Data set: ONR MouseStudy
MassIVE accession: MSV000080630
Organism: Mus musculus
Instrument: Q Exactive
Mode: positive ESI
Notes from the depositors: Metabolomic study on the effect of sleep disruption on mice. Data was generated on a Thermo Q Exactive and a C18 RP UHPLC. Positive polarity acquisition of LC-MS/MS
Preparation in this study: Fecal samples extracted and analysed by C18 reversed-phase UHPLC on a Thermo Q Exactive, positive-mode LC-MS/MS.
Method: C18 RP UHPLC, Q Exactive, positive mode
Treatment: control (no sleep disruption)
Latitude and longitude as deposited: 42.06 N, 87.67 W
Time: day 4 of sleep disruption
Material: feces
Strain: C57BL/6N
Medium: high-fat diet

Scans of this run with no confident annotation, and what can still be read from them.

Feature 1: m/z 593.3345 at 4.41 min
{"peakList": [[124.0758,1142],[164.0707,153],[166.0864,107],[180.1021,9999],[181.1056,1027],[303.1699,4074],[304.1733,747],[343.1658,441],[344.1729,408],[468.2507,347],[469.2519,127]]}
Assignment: [M+H]+ of C33H44N4O6; best candidate, uncertain: Urobilinogen, CCC1=C(C)C(Cc2[nH]c(Cc3[nH]c(CC4NC(=O)C(C)=C4CC)c(C)c3CCC(=O)O)c(CCC(=O)O)c2C)NC1=O. Class: Tetrapyrroles and derivatives. (p = 0.65).
Ranked candidates for C33H44N4O6 [M+H]+: Urobilinogen, CCC1=C(C)C(Cc2[nH]c(Cc3[nH]c(CC4NC(=O)C(C)=C4CC)c(C)c3CCC(=O)O)c(CCC(=O)O)c2C)NC1=O (0.65); CCC1=C(C)C(Cc2[nH]c(Cc3[nH]c(CC4NC(=O)C(CC)=C4C)c(C)c3CCC(=O)O)c(CCC(=O)O)c2C)NC1=O (0.06); not listed (0.29)
Peak formulas, by exact mass: 124.0758: C7H10NO+; 180.1021: C10H14NO2+; 303.1699: C17H23N2O3+; 343.1658: C19H23N2O4+

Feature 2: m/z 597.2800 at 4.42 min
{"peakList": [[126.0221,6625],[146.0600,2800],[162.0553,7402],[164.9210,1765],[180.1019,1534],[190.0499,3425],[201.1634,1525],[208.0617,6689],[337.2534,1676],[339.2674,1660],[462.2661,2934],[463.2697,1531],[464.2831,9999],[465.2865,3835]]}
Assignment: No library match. No confident formula.

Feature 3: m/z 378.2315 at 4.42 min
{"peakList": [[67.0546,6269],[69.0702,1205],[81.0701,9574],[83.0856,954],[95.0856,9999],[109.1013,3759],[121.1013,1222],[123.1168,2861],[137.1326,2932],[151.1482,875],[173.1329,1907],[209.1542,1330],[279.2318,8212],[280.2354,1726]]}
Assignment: C18H36NO5S+; most likely C18H32O5S as [M+NH4]+. No structure assigned. (p = 0.81).
Peak formulas, by exact mass: 67.0546: C5H7+; 69.0702: C5H9+; 81.0701: C6H9+; 83.0856: C6H11+; 95.0856: C7H11+; 109.1013: C8H13+; 121.1013: C9H13+; 123.1168: C9H15+; 137.1326: C10H17+; 151.1482: C11H19+; 173.1329: C13H17+; 209.1542: C13H21O2+; 279.2318: C18H31O2+

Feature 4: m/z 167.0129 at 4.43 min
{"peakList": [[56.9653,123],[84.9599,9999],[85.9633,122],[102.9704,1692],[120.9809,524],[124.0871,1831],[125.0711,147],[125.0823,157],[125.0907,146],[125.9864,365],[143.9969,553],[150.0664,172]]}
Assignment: Probably not a sample metabolite as such: calcium adduct ion, CaC5H7N2O2+. (p = 0.89)

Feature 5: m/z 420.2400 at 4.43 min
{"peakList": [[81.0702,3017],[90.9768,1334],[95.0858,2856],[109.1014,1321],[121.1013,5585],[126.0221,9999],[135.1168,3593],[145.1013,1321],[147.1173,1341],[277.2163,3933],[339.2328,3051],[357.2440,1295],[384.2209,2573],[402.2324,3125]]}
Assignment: Tentative composition C20H38NO6S+. This scan alone may not settle the call. (p = 0.77).
Peak formulas, by exact mass: 81.0702: C6H9+; 95.0858: C7H11+; 109.1014: C8H13+; 121.1013: C9H13+; 126.0221: C2H8NO3S+; 135.1168: C10H15+; 145.1013: C11H13+; 147.1173: C11H15+; 277.2163: C18H29O2+; 384.2209: C20H34NO4S+; 402.2324: C20H36NO5S+

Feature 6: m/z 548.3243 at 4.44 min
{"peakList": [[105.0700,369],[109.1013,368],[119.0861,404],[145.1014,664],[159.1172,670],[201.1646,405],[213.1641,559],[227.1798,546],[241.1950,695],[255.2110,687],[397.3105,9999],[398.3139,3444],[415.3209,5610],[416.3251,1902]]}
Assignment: C27H50NO8S+; most likely C27H46O8S as [M+NH4]+. No structure assigned.

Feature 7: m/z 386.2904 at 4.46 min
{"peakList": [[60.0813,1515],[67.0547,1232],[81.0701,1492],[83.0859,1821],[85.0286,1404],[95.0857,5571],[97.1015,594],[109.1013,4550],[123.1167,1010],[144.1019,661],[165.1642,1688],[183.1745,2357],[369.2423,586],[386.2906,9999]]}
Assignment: C21H40NO5+; most likely C21H39NO5 as [M+H]+. No structure assigned. (p = 0.84).
Peak formulas, by exact mass: 60.0813: C3H10N+; 67.0547: C5H7+; 81.0701: C6H9+; 83.0859: C6H11+; 85.0286: C4H5O2+; 95.0857: C7H11+; 97.1015: C7H13+; 109.1013: C8H13+; 123.1167: C9H15+; 144.1019: C7H14NO2+; 165.1642: C12H21+; 183.1745: C12H23O+; 386.2906: C21H40NO5+ (precursor)

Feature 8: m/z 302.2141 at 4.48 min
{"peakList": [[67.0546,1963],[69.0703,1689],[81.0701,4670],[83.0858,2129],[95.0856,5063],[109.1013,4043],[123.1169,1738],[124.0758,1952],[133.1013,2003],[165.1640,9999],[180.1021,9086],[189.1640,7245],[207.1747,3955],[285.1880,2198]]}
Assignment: Tentative composition C16H32NO2S+. This scan alone may not settle the call. (p = 0.77).
Peak formulas, by exact mass: 67.0546: C5H7+; 69.0703: C5H9+; 81.0701: C6H9+; 83.0858: C6H11+; 95.0856: C7H11+; 109.1013: C8H13+; 123.1169: C9H15+; 124.0758: C7H10NO+; 133.1013: C10H13+; 165.1640: C12H21+; 189.1640: C14H21+; 207.1747: C14H23O+; 285.1880: C16H29O2S+

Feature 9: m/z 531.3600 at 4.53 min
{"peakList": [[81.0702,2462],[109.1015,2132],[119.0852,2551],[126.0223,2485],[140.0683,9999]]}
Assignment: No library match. No confident formula. Small ions: 119.0852 C9H11+, 109.1015 C8H13+, 81.0702 C6H9+.

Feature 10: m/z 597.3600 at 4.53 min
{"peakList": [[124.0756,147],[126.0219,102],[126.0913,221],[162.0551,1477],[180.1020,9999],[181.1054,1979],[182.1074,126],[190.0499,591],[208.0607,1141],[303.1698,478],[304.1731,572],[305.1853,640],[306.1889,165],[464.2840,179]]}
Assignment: [M+H]+ of C33H48N4O6; best candidate, uncertain: Stercobilinogen, CCC1C(=O)NC(Cc2[nH]c(Cc3[nH]c(CC4NC(=O)C(C)C4CC)c(C)c3CCC(=O)O)c(CCC(=O)O)c2C)C1C. This ion alone may not settle the call. (p = 0.56).
Peak formulas, by exact mass: 162.0551: C9H8NO2+; 180.1020: C10H14NO2+; 190.0499: C10H8NO3+; 208.0607: C10H10NO4+; 303.1698: C17H23N2O3+; 305.1853: C17H25N2O3+

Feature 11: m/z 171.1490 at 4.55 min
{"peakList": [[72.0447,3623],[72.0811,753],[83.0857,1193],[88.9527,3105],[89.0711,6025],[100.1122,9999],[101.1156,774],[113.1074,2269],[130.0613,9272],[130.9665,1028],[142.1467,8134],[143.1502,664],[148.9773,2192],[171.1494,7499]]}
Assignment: C9H19N2O+; most likely C9H18N2O as [M+H]+. No structure assigned. (p = 0.81).
Ranked candidates for C9H18N2O [M+H]+: 2-amino-N-cyclohexylpropanamide, CC(N)C(=O)NC1CCCCC1 (0.25); 1-Cyclohexyl-3-ethylurea, CCNC(=O)NC1CCCCC1 (0.12); not listed (0.63)
Peak formulas, by exact mass: 72.0447: C3H6NO+; 72.0811: C4H10N+; 83.0857: C6H11+; 89.0711: C3H9N2O+; 100.1122: C6H14N+; 113.1074: C6H13N2+; 171.1494: C9H19N2O+ (precursor)

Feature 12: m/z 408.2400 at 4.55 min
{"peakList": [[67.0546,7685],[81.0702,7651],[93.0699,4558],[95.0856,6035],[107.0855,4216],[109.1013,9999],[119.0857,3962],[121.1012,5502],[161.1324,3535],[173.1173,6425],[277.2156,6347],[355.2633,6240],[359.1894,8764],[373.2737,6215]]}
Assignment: C19H38NO6S+; most likely C19H34O6S as [M+NH4]+. No structure assigned. (p = 0.78).
Peak formulas, by exact mass: 67.0546: C5H7+; 81.0702: C6H9+; 93.0699: C7H9+; 95.0856: C7H11+; 107.0855: C8H11+; 109.1013: C8H13+; 119.0857: C9H11+; 121.1012: C9H13+; 161.1324: C12H17+; 173.1173: C9H17O3+; 277.2156: C18H29O2+; 359.1894: C18H31O5S+

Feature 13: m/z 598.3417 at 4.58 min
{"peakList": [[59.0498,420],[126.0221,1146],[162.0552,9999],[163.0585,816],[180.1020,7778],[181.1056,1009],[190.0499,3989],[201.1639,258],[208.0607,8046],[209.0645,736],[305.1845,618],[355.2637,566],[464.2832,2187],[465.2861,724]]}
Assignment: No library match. Candidate ion formulas, none certain: C31H52NO8S+ (score 0.20, explains 98%).

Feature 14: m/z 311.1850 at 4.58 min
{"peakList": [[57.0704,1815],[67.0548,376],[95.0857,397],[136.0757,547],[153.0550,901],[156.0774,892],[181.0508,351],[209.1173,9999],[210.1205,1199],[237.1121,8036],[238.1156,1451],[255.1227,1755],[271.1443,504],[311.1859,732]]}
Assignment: C17H27O5+; most likely C17H26O5 as [M+H]+. No structure assigned. (p = 0.80).
Peak formulas, by exact mass: 57.0704: C4H9+; 153.0550: C8H9O3+; 209.1173: C12H17O3+; 237.1121: C13H17O4+; 255.1227: C13H19O5+; 311.1859: C17H27O5+ (precursor)

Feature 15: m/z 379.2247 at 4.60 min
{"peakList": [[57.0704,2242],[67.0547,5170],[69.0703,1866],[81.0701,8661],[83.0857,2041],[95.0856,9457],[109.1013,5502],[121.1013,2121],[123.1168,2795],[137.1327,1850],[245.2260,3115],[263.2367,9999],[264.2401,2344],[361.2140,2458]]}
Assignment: C18H36O6P+; most likely C18H35O6P as [M+H]+. No structure assigned. This ion alone may not settle the call. (p = 0.82).
Peak formulas, by exact mass: 57.0704: C4H9+; 67.0547: C5H7+; 69.0703: C5H9+; 81.0701: C6H9+; 83.0857: C6H11+; 95.0856: C7H11+; 109.1013: C8H13+; 121.1013: C9H13+; 123.1168: C9H15+; 137.1327: C10H17+; 361.2140: C18H34O5P+
